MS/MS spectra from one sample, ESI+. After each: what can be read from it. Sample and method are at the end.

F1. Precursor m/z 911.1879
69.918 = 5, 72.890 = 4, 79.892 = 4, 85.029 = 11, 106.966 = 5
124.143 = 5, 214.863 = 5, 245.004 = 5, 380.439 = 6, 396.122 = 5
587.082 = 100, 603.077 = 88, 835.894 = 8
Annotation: Likely formula C42H38O23 ([M+H]+, ion C42H39O23+). Estimated probability 0.71. Eluted at 4.1 min.
Fragment ions: 603.077 C30H19O14+; 587.082 C30H19O13+; 85.029 C4H5O2+
Candidates for C42H38O23 [M+H]+, with the chance of each: CC1OC(Oc2c(-c3cc(O)c(O)c(O)c3)oc3cc(Oc4cc(O)c5c(=O)c(OC6OC(C)C(O)C(O)C6O)c(-c6cc(O)c(O)c(O)c6)oc5c4)cc(O)c3c2=O)C(O)C(O)C1O 5%; O=c1c(OC2OC(CO)C(O)C(O)C2O)c(-c2ccc(O)c(Oc3cc(-c4oc5cc(O)cc(O)c5c(=O)c4OC4OC(CO)C(O)C(O)C4O)ccc3O)c2)oc2cc(O)cc(O)c12 3%; CC1OC(OCC2OC(Oc3c(-c4ccc(O)c(O)c4)oc4c(C56OC5(c5ccc(O)c(O)c5)Oc5cc(O)cc(O)c5C6=O)c(O)cc(O)c4c3=O)C(O)C(O)C2O)C(O)C(O)C1O (in silico) 3%; none of these 89%

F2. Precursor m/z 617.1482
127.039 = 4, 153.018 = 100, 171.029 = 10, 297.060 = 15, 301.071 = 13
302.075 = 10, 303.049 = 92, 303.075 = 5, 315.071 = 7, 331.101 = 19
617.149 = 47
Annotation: [M+Na]+ of C27H30O15; a weak lead is kaempferol-3-O-rutinoside, CC1OC(OCC2OC(Oc3c(-c4ccc(O)cc4)oc4cc(O)cc(O)c4c3=O)C(O)C(O)C2O)C(O)C(O)C1O or something close to it. Estimated probability 0.64. Eluted at 4.5 min.
Fragment ions: 617.149 C27H30NaO15+ (precursor); 331.101 C12H20NaO9+; 315.071 C13H15O9+; 302.075 C14H15NaO6+•; 301.071 C16H13O6+; 171.029 C7H7O5+; 153.018 C7H5O4+; 127.039 C6H7O3+
Candidates for C27H30O15 [M+Na]+, with the chance of each: kaempferol-3-O-rutinoside, CC1OC(OCC2OC(Oc3c(-c4ccc(O)cc4)oc4cc(O)cc(O)c4c3=O)C(O)C(O)C2O)C(O)C(O)C1O 64%; Kaempferol-7-O-neohesperidoside, CC1OC(OC2C(Oc3c(-c4ccc(O)cc4)oc4cc(O)cc(O)c4c3=O)OC(CO)C(O)C2O)C(O)C(O)C1O 5%; none of these 31%

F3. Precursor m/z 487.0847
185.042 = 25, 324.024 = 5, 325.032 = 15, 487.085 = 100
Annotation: [M+Na]+ of C21H20O12; a weak lead is Hyperoside, O=c1c(OC2OC(CO)C(O)C(O)C2O)c(-c2ccc(O)c(O)c2)oc2cc(O)cc(O)c12 or something close to it. Estimated probability 0.65. Eluted at 4.5 min.
Fragment ions: 487.085 C21H20NaO12+ (precursor); 325.032 C15H10NaO7+; 324.024 C15H9NaO7+•; 185.042 C6H10NaO5+
Candidates for C21H20O12 [M+Na]+, with the chance of each: Hyperoside, O=c1c(OC2OC(CO)C(O)C(O)C2O)c(-c2ccc(O)c(O)c2)oc2cc(O)cc(O)c12 65%; Isoquercitroside, O=c1c(OC2OC(C(O)CO)C(O)C2O)c(-c2ccc(O)c(O)c2)oc2cc(O)cc(O)c12 8%; none of these 27%

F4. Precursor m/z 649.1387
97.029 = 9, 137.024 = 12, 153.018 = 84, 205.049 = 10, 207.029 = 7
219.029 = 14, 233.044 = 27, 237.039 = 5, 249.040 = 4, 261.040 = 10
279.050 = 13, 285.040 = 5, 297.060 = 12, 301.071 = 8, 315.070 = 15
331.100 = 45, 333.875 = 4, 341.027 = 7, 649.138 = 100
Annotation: Tentative composition C27H30NaO17+. This scan alone may not settle the call. Estimated probability 0.87. Eluted at 4.1 min.
Fragment ions: 649.138 C27H30NaO17+ (precursor); 341.027 C15H10NaO8+; 331.100 C12H20NaO9+; 301.071 C16H13O6+; 297.060 C13H13O8+; 285.040 C15H9O6+; 279.050 C13H11O7+; 261.040 C13H9O6+; 249.040 C12H9O6+; 237.039 C11H9O6+; 233.044 C12H9O5+; 219.029 C11H7O5+; 207.029 C10H7O5+; 205.049 C11H9O4+; 153.018 C7H5O4+; 137.024 C7H5O3+; 97.029 C5H5O2+
Candidates for C27H30O17 [M+Na]+, with the chance of each: myricetin-O-hexosyl-deoxyhexoside, CC1OC(OC2C(Oc3c(-c4cc(O)c(O)c(O)c4)oc4cc(O)cc(O)c4c3=O)OC(CO)C(O)C2O)C(O)C(O)C1O 13%; myricetin-3-rutinoside, CC1OC(OCC2OC(Oc3c(-c4cc(O)c(O)c(O)c4)oc4cc(O)cc(O)c4c3=O)C(O)C(O)C2O)C(O)C(O)C1O 13%; CC1OC(OCC2OC(Oc3cc(O)c4c(=O)c(O)c(-c5cc(O)c(O)c(O)c5)oc4c3)C(O)C(O)C2O)C(O)C(O)C1O 8%; myricetin 3-O-[beta-glucosyl-(1->2)-rhamnoside], CC1OC(Oc2c(-c3cc(O)c(O)c(O)c3)oc3cc(O)cc(O)c3c2=O)C(OC2OC(CO)C(O)C(O)C2O)C(O)C1O 5%; CC1OC(Oc2c(-c3cc(O)c(O)c(O)c3)oc3cc(O)cc(O)c3c2=O)C(O)C(OC2OC(CO)C(O)C(O)C2O)C1O 4%; none of these 57%

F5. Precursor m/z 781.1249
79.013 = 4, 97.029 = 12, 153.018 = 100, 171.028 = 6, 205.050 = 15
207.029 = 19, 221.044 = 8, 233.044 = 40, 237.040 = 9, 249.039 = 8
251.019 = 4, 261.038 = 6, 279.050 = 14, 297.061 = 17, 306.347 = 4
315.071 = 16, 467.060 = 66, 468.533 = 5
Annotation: Tentative composition C36H29O20+. Estimated probability 0.66. Eluted at 4.6 min.
Fragment ions: 467.060 C23H15O11+; 315.071 C13H15O9+; 297.061 C13H13O8+; 279.050 C13H11O7+; 251.019 C11H7O7+; 249.039 C12H9O6+; 237.040 C11H9O6+; 233.044 C12H9O5+; 221.044 C11H9O5+; 207.029 C10H7O5+; 205.050 C11H9O4+; 171.028 C7H7O5+; 153.018 C7H5O4+; 97.029 C5H5O2+

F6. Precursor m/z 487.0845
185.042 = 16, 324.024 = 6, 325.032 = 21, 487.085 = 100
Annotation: [M+Na]+ of C21H20O12; a weak lead is Hyperoside, O=c1c(OC2OC(CO)C(O)C(O)C2O)c(-c2ccc(O)c(O)c2)oc2cc(O)cc(O)c12 or something close to it. Likely class: Flavonoids. Estimated probability 0.65. Eluted at 4.6 min.
Fragment ions: 487.085 C21H20NaO12+ (precursor); 325.032 C15H10NaO7+; 324.024 C15H9NaO7+•; 185.042 C6H10NaO5+
Candidates for C21H20O12 [M+Na]+, with the chance of each: Hyperoside, O=c1c(OC2OC(CO)C(O)C(O)C2O)c(-c2ccc(O)c(O)c2)oc2cc(O)cc(O)c12 65%; Isoquercitroside, O=c1c(OC2OC(C(O)CO)C(O)C2O)c(-c2ccc(O)c(O)c2)oc2cc(O)cc(O)c12 8%; none of these 27%

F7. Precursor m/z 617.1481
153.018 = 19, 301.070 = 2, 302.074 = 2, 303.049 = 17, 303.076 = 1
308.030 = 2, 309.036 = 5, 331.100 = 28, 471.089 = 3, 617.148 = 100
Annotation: [M+Na]+ of C27H30O15; a weak lead is kaempferol-3-O-rutinoside, CC1OC(OCC2OC(Oc3c(-c4ccc(O)cc4)oc4cc(O)cc(O)c4c3=O)C(O)C(O)C2O)C(O)C(O)C1O or something close to it. Estimated probability 0.64. Eluted at 4.6 min.
Fragment ions: 617.148 C27H30NaO15+ (precursor); 471.089 C21H20NaO11+; 331.100 C12H20NaO9+; 309.036 C15H10NaO6+; 153.018 C7H5O4+
Candidates for C27H30O15 [M+Na]+, with the chance of each: kaempferol-3-O-rutinoside, CC1OC(OCC2OC(Oc3c(-c4ccc(O)cc4)oc4cc(O)cc(O)c4c3=O)C(O)C(O)C2O)C(O)C(O)C1O 64%; Kaempferol-7-O-neohesperidoside, CC1OC(OC2C(Oc3c(-c4ccc(O)cc4)oc4cc(O)cc(O)c4c3=O)OC(CO)C(O)C2O)C(O)C(O)C1O 5%; none of these 31%

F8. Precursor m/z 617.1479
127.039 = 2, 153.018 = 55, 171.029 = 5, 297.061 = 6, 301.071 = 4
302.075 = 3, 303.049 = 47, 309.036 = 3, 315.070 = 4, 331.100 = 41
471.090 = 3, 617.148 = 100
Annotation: [M+Na]+ of C27H30O15; a weak lead is kaempferol-3-O-rutinoside, CC1OC(OCC2OC(Oc3c(-c4ccc(O)cc4)oc4cc(O)cc(O)c4c3=O)C(O)C(O)C2O)C(O)C(O)C1O or something close to it. Estimated probability 0.64. Eluted at 4.5 min.
Fragment ions: 617.148 C27H30NaO15+ (precursor); 471.090 C21H20NaO11+; 331.100 C12H20NaO9+; 301.071 C16H13O6+; 297.061 C13H13O8+; 171.029 C7H7O5+; 153.018 C7H5O4+; 127.039 C6H7O3+
Candidates for C27H30O15 [M+Na]+, with the chance of each: kaempferol-3-O-rutinoside, CC1OC(OCC2OC(Oc3c(-c4ccc(O)cc4)oc4cc(O)cc(O)c4c3=O)C(O)C(O)C2O)C(O)C(O)C1O 64%; Kaempferol-7-O-neohesperidoside, CC1OC(OC2C(Oc3c(-c4ccc(O)cc4)oc4cc(O)cc(O)c4c3=O)OC(CO)C(O)C2O)C(O)C(O)C1O 5%; none of these 31%

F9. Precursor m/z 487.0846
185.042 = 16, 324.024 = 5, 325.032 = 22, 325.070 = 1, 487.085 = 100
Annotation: [M+Na]+ of C21H20O12; a weak lead is Hyperoside, O=c1c(OC2OC(CO)C(O)C(O)C2O)c(-c2ccc(O)c(O)c2)oc2cc(O)cc(O)c12 or something close to it. Estimated probability 0.65. Eluted at 4.6 min.
Fragment ions: 487.085 C21H20NaO12+ (precursor); 325.032 C15H10NaO7+; 324.024 C15H9NaO7+•; 185.042 C6H10NaO5+
Candidates for C21H20O12 [M+Na]+, with the chance of each: Hyperoside, O=c1c(OC2OC(CO)C(O)C(O)C2O)c(-c2ccc(O)c(O)c2)oc2cc(O)cc(O)c12 65%; Isoquercitroside, O=c1c(OC2OC(C(O)CO)C(O)C2O)c(-c2ccc(O)c(O)c2)oc2cc(O)cc(O)c12 8%; none of these 27%

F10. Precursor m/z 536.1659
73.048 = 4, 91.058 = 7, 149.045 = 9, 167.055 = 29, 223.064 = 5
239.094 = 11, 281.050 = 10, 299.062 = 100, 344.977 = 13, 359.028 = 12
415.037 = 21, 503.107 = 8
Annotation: Reads as siloxane background ion. Estimated probability 0.95. Eluted at 4.2 min.

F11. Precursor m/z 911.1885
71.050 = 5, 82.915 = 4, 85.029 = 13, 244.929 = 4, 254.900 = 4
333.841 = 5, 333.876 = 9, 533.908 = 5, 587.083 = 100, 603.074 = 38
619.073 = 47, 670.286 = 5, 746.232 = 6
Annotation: [M+Na]+ of C40H40O23; a weak lead is CC1OC(Oc2c(-c3ccc(O)c(O)c3)oc3cc(OC4OC(COC(=O)C(CC(=O)O)OC(=O)C=Cc5ccc(O)c(O)c5)C(O)C(O)C4O)cc(O)c3c2=O)C(O)C(O)C1O or something close to it. This scan alone may not settle the call. Estimated probability 0.51. Eluted at 4.2 min.
Fragment ions: 603.074 C28H20NaO14+; 85.029 C4H5O2+; 71.050 C4H7O+
Candidates for C40H40O23 [M+Na]+, with the chance of each: CC1OC(Oc2c(-c3ccc(O)c(O)c3)oc3cc(OC4OC(COC(=O)C(CC(=O)O)OC(=O)C=Cc5ccc(O)c(O)c5)C(O)C(O)C4O)cc(O)c3c2=O)C(O)C(O)C1O 14%; none of these 86%

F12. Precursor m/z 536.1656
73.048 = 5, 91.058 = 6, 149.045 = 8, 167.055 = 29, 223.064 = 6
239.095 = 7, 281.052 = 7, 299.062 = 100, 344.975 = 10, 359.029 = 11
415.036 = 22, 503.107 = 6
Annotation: Reads as siloxane background ion. Estimated probability 0.95. Eluted at 4.1 min.

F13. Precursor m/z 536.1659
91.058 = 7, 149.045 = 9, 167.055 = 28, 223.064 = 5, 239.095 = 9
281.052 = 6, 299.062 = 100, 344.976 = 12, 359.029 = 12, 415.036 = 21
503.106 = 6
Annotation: Reads as siloxane background ion. Estimated probability 0.95. Eluted at 4.2 min.

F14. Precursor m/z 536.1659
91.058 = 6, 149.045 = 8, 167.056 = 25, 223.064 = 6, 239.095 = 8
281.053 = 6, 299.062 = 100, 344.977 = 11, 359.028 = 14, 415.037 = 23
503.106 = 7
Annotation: Reads as siloxane background ion. Estimated probability 0.95. Eluted at 4.2 min.

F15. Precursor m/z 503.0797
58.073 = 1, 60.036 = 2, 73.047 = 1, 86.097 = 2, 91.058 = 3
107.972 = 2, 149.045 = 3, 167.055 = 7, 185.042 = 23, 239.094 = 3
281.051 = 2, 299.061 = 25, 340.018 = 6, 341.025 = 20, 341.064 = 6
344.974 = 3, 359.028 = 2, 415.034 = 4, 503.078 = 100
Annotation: Likely formula C21H20O13 ([M+Na]+, ion C21H20NaO13+). Likely class: Flavonoids. This scan alone may not settle the call. Estimated probability 0.91. Eluted at 4.3 min.
Fragment ions: 503.078 C21H20NaO13+ (precursor); 341.025 C15H10NaO8+; 340.018 C15H9NaO8+•; 299.061 C9H15O11+; 281.051 C9H13O10+; 185.042 C6H10NaO5+; 167.055 C5H11O6+; 149.045 C5H9O5+
Candidates for C21H20O13 [M+Na]+, with the chance of each: Myricetin-3-O-galactoside, O=c1c(OC2OC(CO)C(O)C(O)C2O)c(-c2cc(O)c(O)c(O)c2)oc2cc(O)cc(O)c12 5%; Gossypin, O=c1c(O)c(-c2ccc(O)c(O)c2)oc2c(OC3OC(CO)C(O)C(O)C3O)c(O)cc(O)c12 5%; Quercetagitrin, O=c1c(O)c(-c2ccc(O)c(O)c2)oc2cc(OC3OC(CO)C(O)C(O)C3O)c(O)c(O)c12 4%; Cannabiscitrin, O=c1c(O)c(-c2cc(O)c(O)c(OC3OC(CO)C(O)C(O)C3O)c2)oc2cc(O)cc(O)c12 3%; none of these 83%

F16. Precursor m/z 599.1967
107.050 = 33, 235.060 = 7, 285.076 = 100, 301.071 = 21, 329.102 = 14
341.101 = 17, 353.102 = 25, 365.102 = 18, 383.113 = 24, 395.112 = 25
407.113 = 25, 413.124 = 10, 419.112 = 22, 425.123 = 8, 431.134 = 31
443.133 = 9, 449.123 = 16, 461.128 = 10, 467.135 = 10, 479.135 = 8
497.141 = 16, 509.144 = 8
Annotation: Likely Phloretin + C-Hex, C-Hex, O=C(CCc1ccc(O)cc1)c1c(O)c(C2OC(CO)C(O)C(O)C2O)c(O)c(C2OC(CO)C(O)C(O)C2O)c1O (C27H34O15, [M+H]+). Estimated probability 0.72. Eluted at 4.4 min.
Fragment ions: 509.144 C27H25O10+ (H10O5 lost); 479.135 C26H23O9+; 467.135 C25H23O9+; 461.128 C19H25O13+; 449.123 C25H21O8+; 431.134 C22H23O9+; 419.112 C24H19O7+; 341.101 C19H17O6+; 329.102 C18H17O6+; 301.071 C16H13O6+; 285.076 C16H13O5+; 235.060 C12H11O5+; 107.050 C7H7O+ hydroxybenzyl
Candidates for C27H34O15 [M+H]+, with the chance of each: Phloretin + C-Hex, C-Hex, O=C(CCc1ccc(O)cc1)c1c(O)c(C2OC(CO)C(O)C(O)C2O)c(O)c(C2OC(CO)C(O)C(O)C2O)c1O 72%; O=C(CCc1cc(C2OC(CO)C(O)C(O)C2O)c(O)c(C2OC(CO)C(O)C(O)C2O)c1)c1c(O)cc(O)cc1O 4%; none of these 24%

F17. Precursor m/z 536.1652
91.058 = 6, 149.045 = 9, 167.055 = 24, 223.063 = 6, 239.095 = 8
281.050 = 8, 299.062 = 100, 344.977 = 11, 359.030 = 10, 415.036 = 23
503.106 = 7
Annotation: Reads as siloxane background ion. Estimated probability 0.95. Eluted at 4.6 min.

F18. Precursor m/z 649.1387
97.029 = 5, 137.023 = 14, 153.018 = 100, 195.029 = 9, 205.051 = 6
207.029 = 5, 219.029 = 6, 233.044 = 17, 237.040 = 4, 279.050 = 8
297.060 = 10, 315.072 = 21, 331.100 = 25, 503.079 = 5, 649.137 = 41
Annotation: By mass alone: 97.029 C5H5O2+. Tentative formulas, best first: C27H30NaO17+ (score 0.48, explains 100%). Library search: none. Eluted at 4.1 min.

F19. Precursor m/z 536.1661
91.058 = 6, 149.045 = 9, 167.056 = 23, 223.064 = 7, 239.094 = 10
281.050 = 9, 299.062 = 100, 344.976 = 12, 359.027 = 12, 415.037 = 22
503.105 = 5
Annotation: Reads as siloxane background ion. Estimated probability 0.95. Eluted at 4.2 min.

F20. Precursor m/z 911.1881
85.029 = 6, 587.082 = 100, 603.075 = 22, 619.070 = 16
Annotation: Likely formula C42H38O23 ([M+H]+, ion C42H39O23+). Estimated probability 0.77. Eluted at 4.1 min.
Fragment ions: 619.070 C30H19O15+; 603.075 C30H19O14+; 587.082 C30H19O13+; 85.029 C4H5O2+
Candidates for C42H38O23 [M+H]+, with the chance of each: CC1OC(Oc2c(-c3cc(O)c(O)c(O)c3)oc3cc(Oc4cc(O)c5c(=O)c(OC6OC(C)C(O)C(O)C6O)c(-c6cc(O)c(O)c(O)c6)oc5c4)cc(O)c3c2=O)C(O)C(O)C1O 24%; none of these 76%

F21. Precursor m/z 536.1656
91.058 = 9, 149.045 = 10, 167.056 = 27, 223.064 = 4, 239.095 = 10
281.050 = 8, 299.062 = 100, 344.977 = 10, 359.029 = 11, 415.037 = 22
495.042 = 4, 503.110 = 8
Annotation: Reads as siloxane background ion. Estimated probability 0.95. Eluted at 4.1 min.

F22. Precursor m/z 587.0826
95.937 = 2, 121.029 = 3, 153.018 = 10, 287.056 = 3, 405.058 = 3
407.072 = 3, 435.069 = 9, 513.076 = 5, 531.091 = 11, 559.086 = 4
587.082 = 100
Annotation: Tentative composition C30H19O13+. Estimated probability 0.85. Eluted at 4.6 min.
Fragment ions: 587.082 C30H19O13+ (precursor); 559.086 C29H19O12+ (CO lost); 531.091 C28H19O11+ (C2O2 lost); 287.056 C15H11O6+; 153.018 C7H5O4+; 121.029 C7H5O2+
Candidates for C30H18O13 [M+H]+, with the chance of each: O=c1c(Oc2c(-c3ccc(O)c(O)c3)oc3cc(O)cc(O)c3c2=O)c(-c2ccc(O)c(O)c2)oc2cc(O)cc(O)c12 29%; O=C1c2c(O)cc(O)cc2OC2(c3ccc(O)c(O)c3)OC12c1ccc(-c2oc3cc(O)cc(O)c3c(=O)c2O)cc1O 17%; none of these 54%

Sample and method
Species: Rhus copallinum
Mass spectrometer: Orbitrap Fusion
This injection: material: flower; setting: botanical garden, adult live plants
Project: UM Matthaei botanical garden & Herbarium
